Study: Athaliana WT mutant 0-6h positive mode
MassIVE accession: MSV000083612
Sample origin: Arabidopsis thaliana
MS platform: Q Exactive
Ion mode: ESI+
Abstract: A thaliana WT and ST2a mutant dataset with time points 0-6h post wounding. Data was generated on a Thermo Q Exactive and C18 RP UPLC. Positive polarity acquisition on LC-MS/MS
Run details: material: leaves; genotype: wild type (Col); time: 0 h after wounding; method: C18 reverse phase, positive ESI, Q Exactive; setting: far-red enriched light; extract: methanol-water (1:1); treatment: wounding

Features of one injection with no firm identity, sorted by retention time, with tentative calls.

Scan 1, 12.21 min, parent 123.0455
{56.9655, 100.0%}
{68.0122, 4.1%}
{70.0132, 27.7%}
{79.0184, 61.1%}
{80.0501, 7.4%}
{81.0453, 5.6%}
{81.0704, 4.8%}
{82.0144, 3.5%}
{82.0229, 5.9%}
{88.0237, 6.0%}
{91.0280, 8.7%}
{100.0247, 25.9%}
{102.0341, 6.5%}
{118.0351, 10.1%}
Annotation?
By mass alone: 79.0184 C5H3O+.

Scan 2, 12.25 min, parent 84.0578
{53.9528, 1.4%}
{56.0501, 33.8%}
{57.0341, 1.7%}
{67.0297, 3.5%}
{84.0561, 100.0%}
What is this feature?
Ion C3H6N3+, likely [M+H]+ of C3H5N3; structure open.

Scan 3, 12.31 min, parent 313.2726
{55.0549, 16.9%} [C4H7+]
{57.0341, 40.7%} [C3H5O+]
{57.0705, 100.0%} [C4H9+]
{67.0548, 28.0%} [C5H7+]
{69.0705, 17.9%} [C5H9+]
{71.0861, 64.3%} [C5H11+]
{81.0705, 31.4%} [C6H9+]
{83.0861, 17.9%} [C6H11+]
{85.1016, 36.1%} [C6H13+]
{95.0859, 33.6%} [C7H11+]
{97.1016, 14.2%} [C7H13+]
{109.1016, 16.8%} [C8H13+]
{257.2477, 8.0%} [C16H33O2+ (loss of C3H4O)]
{313.2732, 64.3%} [C19H37O3+ (precursor)]
Annotation?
Probably MG 16:0, C19H38O4, as [M+H-H2O]+. (p = 0.83)

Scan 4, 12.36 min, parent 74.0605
{52.0827, 0.7%}
{56.0501, 15.6%} [C3H6N+ (loss of H2O)]
{57.0342, 3.3%} [C3H5O+ (loss of NH3)]
{57.0706, 1.9%}
{74.0606, 100.0%} [C3H8NO+ (precursor)]
What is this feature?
Tentative composition C3H8NO+. (p = 0.89).
Chance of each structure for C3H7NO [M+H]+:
  2-aminoprop-2-en-1-ol, C=C(N)CO: 0.15
  N-Methylacetamide, CNC(C)=O: 0.11
  Propanamide, CCC(N)=O: 0.09
  3-aminoprop-2-en-1-ol, NC=CCO: 0.08
  Aminoacetone, CC(=O)CN: 0.07
  none of these: 0.50

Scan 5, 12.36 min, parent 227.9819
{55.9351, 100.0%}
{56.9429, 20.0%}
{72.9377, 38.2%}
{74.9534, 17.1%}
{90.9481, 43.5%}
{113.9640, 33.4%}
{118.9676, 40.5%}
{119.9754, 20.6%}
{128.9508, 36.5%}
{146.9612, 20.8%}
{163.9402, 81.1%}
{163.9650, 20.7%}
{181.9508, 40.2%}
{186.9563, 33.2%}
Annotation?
Reads as inorganic or metal-containing ion. (p = 0.80)

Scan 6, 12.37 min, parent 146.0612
{55.0549, 100.0%} [C4H7+ (loss of C2H5NOS)]
{58.9956, 9.8%} [C2H3S+ (loss of C4H9NO)]
{61.0113, 55.7%} [C2H5S+ (loss of C4H7NO)]
{65.0062, 33.9%} [CH5OS+ (loss of C5H7N)]
{70.0658, 9.1%} [C4H8N+ (loss of C2H4OS)]
{75.0269, 10.6%} [C3H7S+ (loss of C3H5NO)]
{81.0340, 8.0%} [C5H5O+ (loss of CH7NS)]
{82.0657, 40.6%} [C5H8N+ (loss of CH4OS)]
{87.0268, 32.4%} [C4H7S+ (loss of C2H5NO)]
{98.0604, 24.5%} [C5H8NO+ (loss of CH4S)]
{101.0423, 30.8%} [C5H9S+ (loss of CH3NO)]
{118.0652, 9.0%}
{129.0369, 9.6%} [C6H9OS+ (loss of NH3)]
{146.0634, 35.8%} [C6H12NOS+ (precursor)]
Annotation?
Ion C6H12NOS+, likely [M+H]+ of C6H11NOS; structure open. (p = 0.85)

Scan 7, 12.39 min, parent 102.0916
{56.9654, 36.6%}
{60.0450, 100.0%} [C2H6NO+ (loss of C3H6)]
{61.0291, 8.6%}
{79.0185, 13.1%}
{79.8814, 5.0%}
Best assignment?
Tentative composition C5H12NO+. Possibly formed in the source. (p = 0.64)

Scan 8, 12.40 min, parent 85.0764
{56.0502, 10.1%} [C3H6N+ (loss of CH3N)]
{57.0453, 8.0%} [C2H5N2+ (loss of C2H4)]
{57.0534, 24.7%}
{58.0658, 8.9%} [C3H8N+ (loss of HCN)]
{68.0501, 22.2%} [C4H6N+ (loss of NH3)]
{85.0766, 100.0%} [C4H9N2+ (precursor)]
Best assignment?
Ion C4H9N2+, likely [M+H]+ of C4H8N2; structure open. (p = 0.83)

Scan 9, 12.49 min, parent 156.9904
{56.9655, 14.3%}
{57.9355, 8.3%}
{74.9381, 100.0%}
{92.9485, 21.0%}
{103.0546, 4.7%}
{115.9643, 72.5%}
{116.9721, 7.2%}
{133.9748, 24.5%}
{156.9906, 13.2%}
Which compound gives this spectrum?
Reads as inorganic or metal-containing ion. (p = 0.80)

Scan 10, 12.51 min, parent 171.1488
{55.0549, 27.7%} [C4H7+]
{68.9527, 17.4%}
{72.0450, 100.0%} [C3H6NO+ (loss of C6H13N)]
{78.9975, 6.7%}
{83.0860, 19.7%} [C6H11+ (loss of C3H8N2O)]
{88.9530, 12.4%}
{89.0714, 41.3%} [C3H9N2O+ (loss of C6H10)]
{97.0080, 19.8%}
{118.9841, 4.0%}
{120.0238, 8.1%}
{130.0079, 5.8%}
{148.0184, 8.4%}
{171.1491, 82.2%} [C9H19N2O+ (precursor)]
What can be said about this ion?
[M+H]+ of C9H18N2O; best candidate, uncertain: 3-Cyclohexyl-1,1-dimethylurea, CN(C)C(=O)NC1CCCCC1. (p = 0.51).
Chance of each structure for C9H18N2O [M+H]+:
  3-Cyclohexyl-1,1-dimethylurea, CN(C)C(=O)NC1CCCCC1: 0.51
  none of these: 0.49

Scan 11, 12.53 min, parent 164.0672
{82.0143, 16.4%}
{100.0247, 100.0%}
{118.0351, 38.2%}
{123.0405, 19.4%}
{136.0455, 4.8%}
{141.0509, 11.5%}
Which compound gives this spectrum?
Reads as magnesium adduct ion (MgC6H10N3O+). (p = 0.56)

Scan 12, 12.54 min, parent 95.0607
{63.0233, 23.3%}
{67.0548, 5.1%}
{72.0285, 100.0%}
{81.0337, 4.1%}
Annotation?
By mass alone: 67.0548 C5H7+, 63.0233 C5H3+.

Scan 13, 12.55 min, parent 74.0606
{50.0248, 0.6%}
{56.0501, 19.2%} [C3H6N+ (loss of H2O)]
{57.0342, 2.8%} [C3H5O+ (loss of NH3)]
{57.0706, 0.8%}
{65.0632, 0.6%}
{70.8998, 0.7%}
{74.0607, 100.0%} [C3H8NO+ (precursor)]
Which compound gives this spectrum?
Tentative composition C3H8NO+. (p = 0.89).
Chance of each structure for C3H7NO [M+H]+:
  2-aminoprop-2-en-1-ol, C=C(N)CO: 0.15
  N-Methylacetamide, CNC(C)=O: 0.11
  Propanamide, CCC(N)=O: 0.09
  3-aminoprop-2-en-1-ol, NC=CCO: 0.08
  Aminoacetone, CC(=O)CN: 0.07
  none of these: 0.50

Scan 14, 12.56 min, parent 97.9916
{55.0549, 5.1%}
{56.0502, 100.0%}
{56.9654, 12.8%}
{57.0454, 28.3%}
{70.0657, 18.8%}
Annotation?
Unknown.

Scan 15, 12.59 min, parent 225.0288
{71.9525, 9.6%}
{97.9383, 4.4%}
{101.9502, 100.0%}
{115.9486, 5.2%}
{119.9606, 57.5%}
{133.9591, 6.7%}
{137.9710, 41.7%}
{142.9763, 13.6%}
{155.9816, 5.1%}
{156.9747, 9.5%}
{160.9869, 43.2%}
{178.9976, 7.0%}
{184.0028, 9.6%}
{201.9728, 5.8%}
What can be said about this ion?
Reads as inorganic or metal-containing ion. (p = 0.80)

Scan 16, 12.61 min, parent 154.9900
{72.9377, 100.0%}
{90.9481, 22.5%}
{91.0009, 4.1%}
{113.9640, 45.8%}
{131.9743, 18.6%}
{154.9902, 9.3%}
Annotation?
Reads as inorganic or metal-containing ion. (p = 0.80)

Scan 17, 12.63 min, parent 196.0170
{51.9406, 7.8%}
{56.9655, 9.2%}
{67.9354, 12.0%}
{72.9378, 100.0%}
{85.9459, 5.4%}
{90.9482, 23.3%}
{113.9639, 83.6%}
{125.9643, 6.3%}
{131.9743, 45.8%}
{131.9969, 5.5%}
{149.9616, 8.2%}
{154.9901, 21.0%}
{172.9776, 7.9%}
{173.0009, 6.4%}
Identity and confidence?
Reads as inorganic or metal-containing ion. (p = 0.80)

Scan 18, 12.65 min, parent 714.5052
{55.0549, 25.5%} [C4H7+]
{57.0705, 54.4%} [C4H9+]
{67.0549, 84.8%} [C5H7+]
{69.0705, 29.2%} [C5H9+]
{71.0861, 34.9%} [C5H11+]
{79.0548, 63.6%} [C6H7+]
{81.0704, 64.6%} [C6H9+]
{83.0860, 20.2%} [C6H11+]
{91.0547, 34.0%} [C7H7+]
{93.0703, 53.3%} [C7H9+]
{95.0859, 64.5%} [C7H11+]
{107.0858, 22.4%} [C8H11+]
{109.1015, 27.2%} [C8H13+]
{573.4873, 100.0%}
Best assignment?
Ion formula C39H73NO8P+; adduct and structure open. (p = 1.00)

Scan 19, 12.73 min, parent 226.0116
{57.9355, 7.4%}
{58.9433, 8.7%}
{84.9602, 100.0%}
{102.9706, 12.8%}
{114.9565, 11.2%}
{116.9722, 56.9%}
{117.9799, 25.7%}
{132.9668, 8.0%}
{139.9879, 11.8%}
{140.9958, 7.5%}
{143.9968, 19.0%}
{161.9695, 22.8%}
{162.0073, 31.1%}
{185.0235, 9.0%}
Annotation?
Reads as inorganic or metal-containing ion. (p = 0.80)

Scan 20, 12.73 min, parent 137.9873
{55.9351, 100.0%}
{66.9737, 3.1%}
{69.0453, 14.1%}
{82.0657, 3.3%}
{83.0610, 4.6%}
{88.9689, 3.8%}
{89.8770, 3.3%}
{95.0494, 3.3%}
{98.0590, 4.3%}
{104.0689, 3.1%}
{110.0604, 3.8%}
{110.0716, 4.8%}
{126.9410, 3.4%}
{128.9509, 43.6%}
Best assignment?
Reads as inorganic or metal-containing ion. (p = 0.80)

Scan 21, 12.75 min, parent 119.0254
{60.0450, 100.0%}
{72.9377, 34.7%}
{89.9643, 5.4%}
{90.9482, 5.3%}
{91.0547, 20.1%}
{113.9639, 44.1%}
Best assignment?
Not annotated.

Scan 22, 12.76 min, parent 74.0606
{56.0501, 19.5%} [C3H6N+ (loss of H2O)]
{57.0341, 2.9%} [C3H5O+ (loss of NH3)]
{57.0705, 2.3%}
{66.8861, 0.6%}
{74.0606, 100.0%} [C3H8NO+ (precursor)]
Best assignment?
Tentative composition C3H8NO+. (p = 0.89).
Chance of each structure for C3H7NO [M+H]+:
  2-aminoprop-2-en-1-ol, C=C(N)CO: 0.15
  N-Methylacetamide, CNC(C)=O: 0.11
  Propanamide, CCC(N)=O: 0.09
  3-aminoprop-2-en-1-ol, NC=CCO: 0.08
  Aminoacetone, CC(=O)CN: 0.07
  none of these: 0.50

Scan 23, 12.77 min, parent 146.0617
{55.0549, 100.0%} [C4H7+ (loss of C2H5NOS)]
{58.9957, 7.8%} [C2H3S+ (loss of C4H9NO)]
{61.0113, 48.8%} [C2H5S+ (loss of C4H7NO)]
{65.0062, 34.0%} [CH5OS+ (loss of C5H7N)]
{70.0657, 6.6%} [C4H8N+ (loss of C2H4OS)]
{75.0269, 11.8%} [C3H7S+ (loss of C3H5NO)]
{81.0340, 9.6%} [C5H5O+ (loss of CH7NS)]
{82.0656, 40.5%} [C5H8N+ (loss of CH4OS)]
{87.0268, 31.5%} [C4H7S+ (loss of C2H5NO)]
{98.0605, 24.0%} [C5H8NO+ (loss of CH4S)]
{101.0423, 31.9%} [C5H9S+ (loss of CH3NO)]
{118.0653, 8.0%}
{129.0370, 9.1%} [C6H9OS+ (loss of NH3)]
{146.0634, 41.5%} [C6H12NOS+ (precursor)]
What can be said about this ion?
Ion C6H12NOS+, likely [M+H]+ of C6H11NOS; structure open. (p = 0.85)

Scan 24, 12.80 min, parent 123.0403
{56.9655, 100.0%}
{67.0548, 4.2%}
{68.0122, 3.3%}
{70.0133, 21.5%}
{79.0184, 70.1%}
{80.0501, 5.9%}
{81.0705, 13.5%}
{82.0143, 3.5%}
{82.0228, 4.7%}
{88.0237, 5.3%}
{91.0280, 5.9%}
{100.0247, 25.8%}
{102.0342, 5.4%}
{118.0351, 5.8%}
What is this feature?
Not annotated.

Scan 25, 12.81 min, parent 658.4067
{55.0549, 22.1%} [C4H7+]
{67.0549, 77.6%} [C5H7+]
{69.0705, 20.5%} [C5H9+]
{79.0548, 54.8%} [C6H7+]
{81.0704, 100.0%} [C6H9+]
{91.0547, 28.1%} [C7H7+]
{93.0703, 34.0%} [C7H9+]
{95.0860, 78.7%} [C7H11+]
{105.0703, 17.8%} [C8H9+]
{107.0858, 16.7%} [C8H11+]
{119.0856, 17.3%} [C9H11+]
{121.1013, 17.0%} [C9H13+]
{147.1169, 19.3%} [C11H15+]
{517.3887, 63.8%} [C32H53O5+]
Annotation?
Tentative composition C34H61NO9P+. (p = 0.55)

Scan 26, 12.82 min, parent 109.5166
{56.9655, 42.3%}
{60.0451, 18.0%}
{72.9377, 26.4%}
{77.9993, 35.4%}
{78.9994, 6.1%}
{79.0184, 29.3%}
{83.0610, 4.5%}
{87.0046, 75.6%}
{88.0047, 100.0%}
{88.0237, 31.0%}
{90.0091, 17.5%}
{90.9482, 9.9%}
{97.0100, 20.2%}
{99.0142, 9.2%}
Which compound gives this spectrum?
Not annotated.

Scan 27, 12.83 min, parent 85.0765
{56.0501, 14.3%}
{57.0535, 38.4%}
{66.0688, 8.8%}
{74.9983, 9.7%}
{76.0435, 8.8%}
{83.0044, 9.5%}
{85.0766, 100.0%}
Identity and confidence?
Ion C4H9N2+, likely [M+H]+ of C4H8N2; structure open.

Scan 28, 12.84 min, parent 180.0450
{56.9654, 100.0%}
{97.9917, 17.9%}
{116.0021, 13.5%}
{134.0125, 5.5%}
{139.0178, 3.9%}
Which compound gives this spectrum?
Reads as calcium adduct ion (CaC6H10N3O+). (p = 0.90)

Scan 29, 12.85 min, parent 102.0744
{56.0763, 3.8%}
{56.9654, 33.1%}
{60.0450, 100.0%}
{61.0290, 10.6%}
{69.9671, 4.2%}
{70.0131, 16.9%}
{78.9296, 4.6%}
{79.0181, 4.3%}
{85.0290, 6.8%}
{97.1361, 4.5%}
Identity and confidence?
No confident match or formula.
